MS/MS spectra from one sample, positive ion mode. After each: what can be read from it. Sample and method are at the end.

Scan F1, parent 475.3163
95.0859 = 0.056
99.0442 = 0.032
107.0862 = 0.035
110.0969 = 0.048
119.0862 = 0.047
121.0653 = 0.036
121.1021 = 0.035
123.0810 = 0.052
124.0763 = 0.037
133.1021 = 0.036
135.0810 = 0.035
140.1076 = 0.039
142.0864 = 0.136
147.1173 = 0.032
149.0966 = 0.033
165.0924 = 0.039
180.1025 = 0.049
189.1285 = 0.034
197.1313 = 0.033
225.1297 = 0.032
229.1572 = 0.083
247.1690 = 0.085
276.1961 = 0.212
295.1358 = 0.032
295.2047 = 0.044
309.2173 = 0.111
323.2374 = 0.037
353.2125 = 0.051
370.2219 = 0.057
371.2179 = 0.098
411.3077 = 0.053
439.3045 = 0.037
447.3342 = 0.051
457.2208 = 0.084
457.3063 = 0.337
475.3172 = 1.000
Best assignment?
Tentative composition C27H43N2O5+. It comes off at 622 s.

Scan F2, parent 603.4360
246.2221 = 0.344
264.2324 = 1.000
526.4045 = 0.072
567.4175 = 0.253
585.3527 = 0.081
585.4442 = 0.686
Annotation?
Composition C35H59N2O6+; not identified further. This scan alone may not settle the call. It comes off at 624 s.

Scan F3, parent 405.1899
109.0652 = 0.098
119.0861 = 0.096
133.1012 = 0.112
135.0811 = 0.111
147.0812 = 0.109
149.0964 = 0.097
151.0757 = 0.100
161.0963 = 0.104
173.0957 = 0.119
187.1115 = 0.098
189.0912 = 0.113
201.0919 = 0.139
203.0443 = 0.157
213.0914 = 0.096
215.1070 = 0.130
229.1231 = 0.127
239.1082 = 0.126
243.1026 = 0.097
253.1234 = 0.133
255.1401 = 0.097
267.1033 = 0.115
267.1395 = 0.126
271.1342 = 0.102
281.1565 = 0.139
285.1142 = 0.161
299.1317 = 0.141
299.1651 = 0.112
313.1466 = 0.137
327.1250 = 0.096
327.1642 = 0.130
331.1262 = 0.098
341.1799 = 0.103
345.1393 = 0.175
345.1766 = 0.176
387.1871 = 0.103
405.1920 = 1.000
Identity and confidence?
Assigned ions: 229.1231 C15H17O2+, 215.1070 C14H15O2+, 189.0912 C12H13O2+, 173.0957 C12H13O+. Tentative composition C22H29O7+. It comes off at 674 s.

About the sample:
Source given for the study: environmental samples
Instrument: Q Exactive
Study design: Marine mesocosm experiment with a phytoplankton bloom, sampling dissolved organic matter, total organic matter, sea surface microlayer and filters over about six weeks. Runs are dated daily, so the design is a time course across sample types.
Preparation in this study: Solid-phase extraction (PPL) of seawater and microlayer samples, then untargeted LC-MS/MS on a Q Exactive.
Extract: solid-phase extraction (PPL)
Material: total organic matter
Setting: seaspray mesocosm
Title: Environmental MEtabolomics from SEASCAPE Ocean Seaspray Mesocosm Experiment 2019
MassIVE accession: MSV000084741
